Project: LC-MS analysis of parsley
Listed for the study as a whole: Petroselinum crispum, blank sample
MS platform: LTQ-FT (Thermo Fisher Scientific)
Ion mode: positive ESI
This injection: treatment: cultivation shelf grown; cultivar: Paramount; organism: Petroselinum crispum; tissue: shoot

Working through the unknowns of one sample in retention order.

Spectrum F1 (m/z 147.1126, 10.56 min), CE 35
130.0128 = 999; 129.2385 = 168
Ion formula C6H15N2O2+; adduct and structure open. This scan alone may not settle the call. Much of the strong signal is not assigned to this ion.

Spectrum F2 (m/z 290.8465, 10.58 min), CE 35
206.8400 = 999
Likely inorganic or metal-containing ion. This scan alone may not settle the call. Estimated probability 0.78.

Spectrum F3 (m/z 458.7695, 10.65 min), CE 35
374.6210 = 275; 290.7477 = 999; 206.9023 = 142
Likely inorganic or metal-containing ion. Estimated probability 0.80.

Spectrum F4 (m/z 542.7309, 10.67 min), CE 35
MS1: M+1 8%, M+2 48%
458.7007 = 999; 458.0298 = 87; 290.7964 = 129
Likely inorganic or metal-containing ion. Estimated probability 0.65.

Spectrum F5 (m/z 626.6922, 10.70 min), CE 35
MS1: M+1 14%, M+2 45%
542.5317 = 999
Likely inorganic or metal-containing ion. Estimated probability 0.65.

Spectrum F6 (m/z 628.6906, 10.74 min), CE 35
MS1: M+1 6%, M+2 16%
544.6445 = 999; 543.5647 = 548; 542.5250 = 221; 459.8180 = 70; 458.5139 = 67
Likely inorganic or metal-containing ion. Estimated probability 0.65.

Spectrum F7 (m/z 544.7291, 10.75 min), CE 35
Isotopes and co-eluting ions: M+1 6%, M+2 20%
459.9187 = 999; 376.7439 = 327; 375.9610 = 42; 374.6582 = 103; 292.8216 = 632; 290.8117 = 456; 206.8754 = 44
Likely inorganic or metal-containing ion. Estimated probability 0.65.

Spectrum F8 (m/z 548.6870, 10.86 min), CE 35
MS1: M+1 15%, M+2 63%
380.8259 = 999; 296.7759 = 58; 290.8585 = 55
Likely inorganic or metal-containing ion. Estimated probability 0.65.

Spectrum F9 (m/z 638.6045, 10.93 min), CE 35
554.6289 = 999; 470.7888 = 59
Likely inorganic or metal-containing ion. Estimated probability 0.65.

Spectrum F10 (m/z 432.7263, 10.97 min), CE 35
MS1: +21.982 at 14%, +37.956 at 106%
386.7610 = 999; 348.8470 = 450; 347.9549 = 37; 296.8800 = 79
Likely inorganic or metal-containing ion. Estimated probability 0.65.

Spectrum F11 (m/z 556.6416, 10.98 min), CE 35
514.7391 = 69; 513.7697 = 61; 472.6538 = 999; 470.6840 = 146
Likely inorganic or metal-containing ion. Estimated probability 0.65.

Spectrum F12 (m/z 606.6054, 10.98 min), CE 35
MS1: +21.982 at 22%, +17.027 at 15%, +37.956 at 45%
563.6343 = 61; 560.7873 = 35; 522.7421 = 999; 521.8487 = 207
Likely inorganic or metal-containing ion. Estimated probability 0.65.

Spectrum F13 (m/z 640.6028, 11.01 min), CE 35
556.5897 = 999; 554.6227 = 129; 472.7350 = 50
Likely inorganic or metal-containing ion. Estimated probability 0.65.

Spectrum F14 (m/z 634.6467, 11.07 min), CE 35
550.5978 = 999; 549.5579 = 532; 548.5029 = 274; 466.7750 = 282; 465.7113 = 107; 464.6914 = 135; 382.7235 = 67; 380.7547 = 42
Likely inorganic or metal-containing ion. Estimated probability 0.65.

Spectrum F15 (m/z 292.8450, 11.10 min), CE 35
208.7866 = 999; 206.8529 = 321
Likely inorganic or metal-containing ion. Estimated probability 0.65.

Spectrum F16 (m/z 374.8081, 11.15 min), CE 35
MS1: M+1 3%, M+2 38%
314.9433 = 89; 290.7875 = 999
Likely inorganic or metal-containing ion. This scan alone may not settle the call. Estimated probability 0.78.
